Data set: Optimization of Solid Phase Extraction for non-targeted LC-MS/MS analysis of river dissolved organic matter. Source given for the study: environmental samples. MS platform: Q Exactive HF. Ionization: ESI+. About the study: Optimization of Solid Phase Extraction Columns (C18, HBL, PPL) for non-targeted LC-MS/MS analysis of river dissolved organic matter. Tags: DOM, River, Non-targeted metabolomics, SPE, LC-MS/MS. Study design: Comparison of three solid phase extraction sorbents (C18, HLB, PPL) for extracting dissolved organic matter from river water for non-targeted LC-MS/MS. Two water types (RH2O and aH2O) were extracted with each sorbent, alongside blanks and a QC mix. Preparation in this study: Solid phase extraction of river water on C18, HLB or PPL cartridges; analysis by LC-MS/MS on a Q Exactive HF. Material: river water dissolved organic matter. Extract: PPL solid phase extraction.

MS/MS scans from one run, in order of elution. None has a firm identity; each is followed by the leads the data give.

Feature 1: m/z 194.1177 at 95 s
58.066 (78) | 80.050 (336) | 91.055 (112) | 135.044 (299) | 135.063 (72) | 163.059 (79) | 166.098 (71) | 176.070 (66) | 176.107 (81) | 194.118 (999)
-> C11H16NO2+; most likely C11H15NO2 as [M+H]+. No structure assigned. Estimated probability 0.74.
Fragment ions: 58.066 C3H8N+ (loss of C8H8O2); 80.050 C5H6N+ (loss of C6H10O2); 91.055 C7H7+ (loss of C4H9NO2); 135.044 C8H7O2+ (loss of C3H9N); 176.107 C11H14NO+ (loss of H2O); 194.118 precursor

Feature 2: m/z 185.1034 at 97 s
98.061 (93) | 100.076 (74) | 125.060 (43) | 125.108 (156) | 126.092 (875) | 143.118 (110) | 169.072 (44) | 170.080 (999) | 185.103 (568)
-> Composition C7H13N4O2+; not identified further. May be an in-source fragment.

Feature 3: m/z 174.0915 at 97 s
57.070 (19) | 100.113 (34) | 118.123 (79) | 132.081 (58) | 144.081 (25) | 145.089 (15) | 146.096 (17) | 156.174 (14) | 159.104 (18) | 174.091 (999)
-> Composition C11H12NO+; not identified further.

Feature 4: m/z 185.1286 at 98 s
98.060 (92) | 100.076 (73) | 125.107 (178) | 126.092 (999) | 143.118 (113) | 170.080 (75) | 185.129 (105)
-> [M+H]+ of C9H16N2O2, probably N-[3-(2-oxopyrrolidin-1-yl)propyl]acetamide, CC(=O)NCCCN1CCCC1=O. Likely class: Pyrrolidines. Estimated probability 0.76.
Structure candidates for C9H16N2O2 [M+H]+, most likely first: N-[3-(2-oxopyrrolidin-1-yl)propyl]acetamide, CC(=O)NCCCN1CCCC1=O 0.76; not listed 0.24
Fragment ions: 98.060 C5H8NO+ (loss of C4H9NO); 100.076 C5H10NO+ (loss of C4H7NO); 125.107 C7H13N2+ (loss of C2H4O2); 126.092 C7H12NO+ (*CCCN1CCCC1=O); 143.118 C7H15N2O+ (loss of C2H2O); 185.129 precursor

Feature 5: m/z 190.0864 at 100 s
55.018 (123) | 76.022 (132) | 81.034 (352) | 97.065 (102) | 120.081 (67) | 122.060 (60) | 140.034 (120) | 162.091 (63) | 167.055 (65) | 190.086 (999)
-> Tentative composition C11H12NO2+. Estimated probability 0.82.
Fragment ions: 55.018 C3H3O+ (loss of C8H9NO); 81.034 C5H5O+ (loss of C6H7NO); 97.065 C6H9O+ (loss of C5H3NO); 120.081 C8H10N+ (loss of C3H2O2); 122.060 C7H8NO+ (loss of C4H4O); 162.091 C10H12NO+ (loss of CO); 190.086 precursor

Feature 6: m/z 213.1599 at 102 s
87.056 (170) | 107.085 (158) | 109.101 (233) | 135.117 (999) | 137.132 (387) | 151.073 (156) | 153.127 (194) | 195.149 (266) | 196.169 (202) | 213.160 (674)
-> C11H21N2O2+; most likely C11H20N2O2 as [M+H]+. No structure assigned. Estimated probability 0.74.
Fragment ions: 87.056 C3H7N2O+ (loss of C8H14O); 107.085 C8H11+ (loss of C3H10N2O2); 109.101 C8H13+ (loss of C3H8N2O2); 135.117 C10H15+ (loss of CH6N2O2); 137.132 C10H17+ (loss of CH4N2O2); 153.127 C10H17O+ (loss of CH4N2O); 195.149 C11H19N2O+ (loss of H2O); 213.160 precursor

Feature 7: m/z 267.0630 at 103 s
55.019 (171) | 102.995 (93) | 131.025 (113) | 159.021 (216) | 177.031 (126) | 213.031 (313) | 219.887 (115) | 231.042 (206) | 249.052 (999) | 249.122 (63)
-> [M+H]+ of C9H15O7P; best candidate, uncertain: 3-[bis(2-carboxyethyl)phosphoryl]propanoic acid, O=C(O)CCP(=O)(CCC(=O)O)CCC(=O)O. Likely class: Carboxylic acids and derivatives. Estimated probability 0.54.
Structure candidates for C9H15O7P [M+H]+, most likely first: 3-[bis(2-carboxyethyl)phosphoryl]propanoic acid, O=C(O)CCP(=O)(CCC(=O)O)CCC(=O)O 0.54; not listed 0.46
Fragment ions: 55.019 C3H3O+; 159.021 C6H8O3P+ (loss of C3H8O4); 177.031 C6H10O4P+ (loss of C3H6O3); 213.031 C9H10O4P+ (loss of 3 H2O); 231.042 C9H12O5P+ (loss of 2 H2O); 249.052 C9H14O6P+ (loss of H2O)

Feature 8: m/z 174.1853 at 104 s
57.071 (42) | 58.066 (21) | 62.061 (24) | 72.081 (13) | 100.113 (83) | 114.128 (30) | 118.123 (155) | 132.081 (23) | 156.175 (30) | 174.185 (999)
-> [M+H]+ of C10H23NO, probably 2-(dibutylamino)ethanol, CCCCN(CCO)CCCC. Likely class: Organonitrogen compounds. Estimated probability 0.81.
Structure candidates for C10H23NO [M+H]+, most likely first: 2-(dibutylamino)ethanol, CCCCN(CCO)CCCC 0.81; not listed 0.19
Fragment ions: 57.071 C4H9+ (*CCCC); 58.066 C3H8N+ (loss of C7H16O); 62.061 C2H8NO+ (loss of C8H16); 72.081 C4H10N+ (loss of C6H14O); 100.113 C6H14N+ (loss of C4H10O); 114.128 C7H16N+ (loss of C3H8O); 118.123 C6H16NO+ (*N(CCO)CCCC); 156.175 C10H22N+ (loss of H2O); 174.185 precursor

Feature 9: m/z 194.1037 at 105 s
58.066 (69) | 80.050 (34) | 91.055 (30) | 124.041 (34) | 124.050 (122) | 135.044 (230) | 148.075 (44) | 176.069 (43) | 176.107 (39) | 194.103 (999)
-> Composition C8H12N5O+; not identified further. A better scan would help confirm this.

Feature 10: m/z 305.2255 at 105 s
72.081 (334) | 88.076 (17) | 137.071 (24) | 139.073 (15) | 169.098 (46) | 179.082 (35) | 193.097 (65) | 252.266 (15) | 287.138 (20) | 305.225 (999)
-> Small ions: 88.076 C4H10NO+.

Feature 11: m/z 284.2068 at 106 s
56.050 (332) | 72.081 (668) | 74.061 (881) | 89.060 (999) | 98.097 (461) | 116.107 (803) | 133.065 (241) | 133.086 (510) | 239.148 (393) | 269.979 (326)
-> Tentative composition C12H30NO6+. Estimated probability 0.51.
Fragment ions: 56.050 C3H6N+; 72.081 C4H10N+; 74.061 C3H8NO+; 89.060 C4H9O2+ (loss of C8H21NO4); 98.097 C6H12N+ (loss of C6H18O6); 116.107 C6H14NO+ (loss of C6H16O5); 133.065 C9H9O+ (loss of C3H21NO5); 133.086 C6H13O3+ (loss of C6H17NO3); 239.148 C10H23O6+ (loss of C2H7N)

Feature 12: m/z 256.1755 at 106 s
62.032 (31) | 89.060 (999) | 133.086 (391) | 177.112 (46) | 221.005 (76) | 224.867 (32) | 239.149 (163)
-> [M+NH4]+ of C10H22O6, probably pentaethylene glycol, OCCOCCOCCOCCOCCO. Estimated probability 0.89.
Structure candidates for C10H22O6 [M+NH4]+, most likely first: pentaethylene glycol, OCCOCCOCCOCCOCCO 0.89; not listed 0.11
Fragment ions: 89.060 C4H9O2+ (*CCOCCO); 133.086 C6H13O3+ (*CCOCCOCCO); 177.112 C8H17O4+ (*CCOCCOCCOCCO); 239.149 C10H23O6+ (loss of NH3)

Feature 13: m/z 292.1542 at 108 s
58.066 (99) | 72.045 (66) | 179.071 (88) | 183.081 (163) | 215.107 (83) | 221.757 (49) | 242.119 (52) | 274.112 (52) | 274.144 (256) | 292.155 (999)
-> C16H22NO4+; most likely C16H21NO4 as [M+H]+. No structure assigned. Estimated probability 0.83.
Fragment ions: 58.066 C3H8N+; 72.045 C3H6NO+; 179.071 C10H11O3+ (loss of C6H11NO); 183.081 C13H11O+ (loss of C3H11NO3); 215.107 C14H15O2+ (loss of C2H7NO2); 242.119 C15H16NO2+ (loss of CH6O2); 274.144 C16H20NO3+ (loss of H2O); 292.155 precursor

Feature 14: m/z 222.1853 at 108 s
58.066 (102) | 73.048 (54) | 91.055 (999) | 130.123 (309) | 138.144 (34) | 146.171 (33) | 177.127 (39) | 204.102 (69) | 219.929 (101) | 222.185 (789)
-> C14H24NO+; most likely C14H24NO as [M]+. No structure assigned. Likely class: Benzene and substituted derivatives. Estimated probability 0.79.
Structure candidates for C14H24NO [M]+, most likely first: C[N+](C)(CCCCCO)Cc1ccccc1 (in silico) 0.19; not listed 0.81
Fragment ions: 58.066 C3H8N+ (loss of C11H16O); 91.055 C7H7+ (loss of C7H17NO); 130.123 C7H16NO+ (loss of C7H8); 222.185 precursor

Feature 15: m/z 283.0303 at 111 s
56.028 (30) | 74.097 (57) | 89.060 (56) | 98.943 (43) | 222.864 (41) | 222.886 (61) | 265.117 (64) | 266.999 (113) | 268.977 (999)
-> Likely inorganic or metal-containing ion. A better scan would help confirm this. Estimated probability 0.78.

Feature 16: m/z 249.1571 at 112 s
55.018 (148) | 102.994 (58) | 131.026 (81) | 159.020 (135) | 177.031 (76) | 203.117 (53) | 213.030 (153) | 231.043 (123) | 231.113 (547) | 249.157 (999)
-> Composition C12H22N2NaO2+; not identified further. This ion alone may not settle the call.

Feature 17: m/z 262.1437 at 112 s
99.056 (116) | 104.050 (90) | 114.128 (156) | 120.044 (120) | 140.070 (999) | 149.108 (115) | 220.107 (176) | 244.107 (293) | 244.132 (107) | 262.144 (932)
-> Tentative composition C15H20NO3+. Estimated probability 0.65.
Fragment ions: 104.050 C7H6N+ (loss of C8H14O3); 114.128 C7H16N+ (loss of C8H4O3); 120.044 C7H6NO+ (loss of C8H14O2); 140.070 C7H10NO2+ (loss of C8H10O); 244.132 C15H18NO2+ (loss of H2O); 262.144 precursor

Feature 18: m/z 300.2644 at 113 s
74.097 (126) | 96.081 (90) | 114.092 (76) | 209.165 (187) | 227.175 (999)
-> Tentative composition C16H34N3O2+. Estimated probability 0.67.
Fragment ions: 74.097 C4H12N+; 96.081 C6H10N+; 114.092 C6H12NO+ (loss of C10H22N2O); 227.175 C12H23N2O2+ (loss of C4H11N)

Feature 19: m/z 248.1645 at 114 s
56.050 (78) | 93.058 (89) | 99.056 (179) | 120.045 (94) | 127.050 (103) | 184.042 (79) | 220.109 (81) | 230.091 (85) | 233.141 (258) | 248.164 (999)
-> Tentative composition C15H22NO2+.

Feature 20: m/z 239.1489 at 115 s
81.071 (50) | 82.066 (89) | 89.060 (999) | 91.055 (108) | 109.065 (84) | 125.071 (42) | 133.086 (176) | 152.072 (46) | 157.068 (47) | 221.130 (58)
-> [M+H]+ of C10H22O6; best candidate, uncertain: pentaethylene glycol, OCCOCCOCCOCCOCCO. Estimated probability 0.52.
Structure candidates for C10H22O6 [M+H]+, most likely first: pentaethylene glycol, OCCOCCOCCOCCOCCO 0.52; not listed 0.48
Fragment ions: 81.071 C6H9+ (loss of C4H14O6); 89.060 C4H9O2+ (loss of C6H14O4); 91.055 C7H7+ (loss of C3H16O6); 109.065 C7H9O+ (loss of C3H14O5); 133.086 C6H13O3+ (loss of C4H10O3)

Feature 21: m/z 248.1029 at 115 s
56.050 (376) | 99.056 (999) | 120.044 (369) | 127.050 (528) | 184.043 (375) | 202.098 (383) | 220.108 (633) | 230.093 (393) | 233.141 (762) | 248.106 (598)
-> C12H14N3O3+; most likely C12H13N3O3 as [M+H]+. No structure assigned. Estimated probability 0.79.
Fragment ions: 56.050 C3H6N+ (loss of C9H8N2O3); 99.056 C4H7N2O+ (loss of C8H7NO2); 120.044 C7H6NO+ (loss of C5H8N2O2); 127.050 C5H7N2O2+ (loss of C7H7NO); 202.098 C11H12N3O+ (loss of CH2O2); 220.108 C11H14N3O2+ (loss of CO); 230.093 C12H12N3O2+ (loss of H2O); 248.106 precursor

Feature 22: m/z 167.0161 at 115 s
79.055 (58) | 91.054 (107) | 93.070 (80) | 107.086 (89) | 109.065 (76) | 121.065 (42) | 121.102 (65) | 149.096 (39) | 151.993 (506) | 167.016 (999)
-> Tentative formulas, best first: C8H7O2S+ (31% of fragment height). Assuming C8H7O2S+: fragments: 91.054 C7H7+, 79.055 C6H7+.

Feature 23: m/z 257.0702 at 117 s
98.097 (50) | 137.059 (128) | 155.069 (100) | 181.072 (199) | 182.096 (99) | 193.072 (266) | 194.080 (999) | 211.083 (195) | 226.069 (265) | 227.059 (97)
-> [M+H]+ of C9H12N4O3S, probably 1,3-dimethyl-7-(methylsulfinylmethyl)purine-2,6-dione, Cn1c(=O)c2c(ncn2C[S+](C)[O-])n(C)c1=O. Likely class: Imidazopyrimidines. Estimated probability 0.73.
Structure candidates for C9H12N4O3S [M+H]+, most likely first: 1,3-dimethyl-7-(methylsulfinylmethyl)purine-2,6-dione, Cn1c(=O)c2c(ncn2C[S+](C)[O-])n(C)c1=O 0.73; not listed 0.27
Fragment ions: 98.097 C6H12N+ (loss of C3HN3O3S); 137.059 C6H7N3O+•; 181.072 C7H9N4O2+ (*n1cnc2c1c(=O)n(C)c(=O)n2C); 193.072 C8H9N4O2+ (*Cn1cnc2c1c(=O)n(C)c(=O)n2C); 194.080 C8H10N4O2+•; 211.083 C8H11N4O3+ (loss of CH2S); 227.059 C8H11N4O2S+ (loss of CH2O)

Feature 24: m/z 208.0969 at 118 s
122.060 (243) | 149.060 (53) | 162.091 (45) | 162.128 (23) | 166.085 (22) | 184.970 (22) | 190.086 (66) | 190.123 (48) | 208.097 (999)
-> C11H14NO3+; most likely C11H13NO3 as [M+H]+. No structure assigned. Estimated probability 0.75.
Fragment ions: 122.060 C7H8NO+ (loss of C4H6O2); 149.060 C9H9O2+ (loss of C2H5NO); 162.091 C10H12NO+ (loss of CH2O2); 190.086 C11H12NO2+ (loss of H2O); 208.097 precursor

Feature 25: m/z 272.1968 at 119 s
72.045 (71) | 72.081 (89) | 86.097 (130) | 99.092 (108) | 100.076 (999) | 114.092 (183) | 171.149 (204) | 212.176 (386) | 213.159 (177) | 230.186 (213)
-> [M+H]+ of C13H25N3O3; best candidate, uncertain: N-[4-[3-acetamidopropyl(acetyl)amino]butyl]acetamide, CC(=O)NCCCCN(CCCNC(C)=O)C(C)=O. Likely class: Carboxylic acids and derivatives. Estimated probability 0.55.
Structure candidates for C13H25N3O3 [M+H]+, most likely first: N-[4-[3-acetamidopropyl(acetyl)amino]butyl]acetamide, CC(=O)NCCCCN(CCCNC(C)=O)C(C)=O 0.55; not listed 0.45
Fragment ions: 72.045 C3H6NO+; 72.081 C4H10N+; 86.097 C5H12N+ (loss of C8H14N2O3); 99.092 C5H11N2+ (loss of C8H15NO3); 100.076 C5H10NO+ (loss of C8H16N2O2); 114.092 C6H12NO+ (loss of C7H14N2O2); 171.149 C9H19N2O+ (loss of C4H7NO2); 212.176 C11H22N3O+ (loss of C2H4O2); 213.159 C11H21N2O2+ (loss of C2H5NO); 230.186 C11H24N3O2+ (loss of C2H2O)

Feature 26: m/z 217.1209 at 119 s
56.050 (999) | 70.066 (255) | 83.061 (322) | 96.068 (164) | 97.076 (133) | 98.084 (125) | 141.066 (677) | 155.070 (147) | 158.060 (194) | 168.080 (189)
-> Small ions: 97.076 C5H9N2+, 83.061 C4H7N2+.

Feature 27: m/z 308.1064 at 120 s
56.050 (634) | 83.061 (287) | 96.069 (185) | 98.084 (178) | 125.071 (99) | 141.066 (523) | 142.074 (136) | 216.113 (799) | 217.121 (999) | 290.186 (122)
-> Small ions: 141.066 C6H9N2O2+, 125.071 C6H9N2O+, 83.061 C4H7N2+.

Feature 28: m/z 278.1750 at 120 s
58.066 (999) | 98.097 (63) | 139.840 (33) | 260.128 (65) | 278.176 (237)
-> C16H24NO3+; most likely C16H23NO3 as [M+H]+. No structure assigned. Estimated probability 0.82.
Structure candidates for C16H23NO3 [M+H]+, most likely first: CN(C)CC1CCCCC1(O)c1cccc(C(=O)O)c1 0.21; COc1cccc(C2(O)CC(=O)CCC2CN(C)C)c1 0.11; not listed 0.68
Fragment ions: 58.066 C3H8N+; 98.097 C6H12N+ (loss of C10H12O3); 278.176 precursor

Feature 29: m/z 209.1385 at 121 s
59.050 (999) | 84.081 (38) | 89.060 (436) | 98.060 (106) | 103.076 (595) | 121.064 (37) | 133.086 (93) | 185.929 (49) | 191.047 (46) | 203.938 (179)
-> [M+H]+ of C9H20O5, probably COCCOCCOCCOCCO. Likely class: Organooxygen compounds. Estimated probability 0.80.
Structure candidates for C9H20O5 [M+H]+, most likely first: COCCOCCOCCOCCO 0.80; not listed 0.20
Fragment ions: 59.050 C3H7O+ (loss of C6H14O4); 89.060 C4H9O2+ (loss of C5H12O3); 103.076 C5H11O2+ (*CCOCCOC); 133.086 C6H13O3+ (loss of C3H8O2)

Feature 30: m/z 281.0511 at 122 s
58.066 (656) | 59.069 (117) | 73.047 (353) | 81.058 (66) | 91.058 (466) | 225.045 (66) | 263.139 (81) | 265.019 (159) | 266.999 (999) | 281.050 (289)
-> Likely siloxane background ion. Estimated probability 0.95.
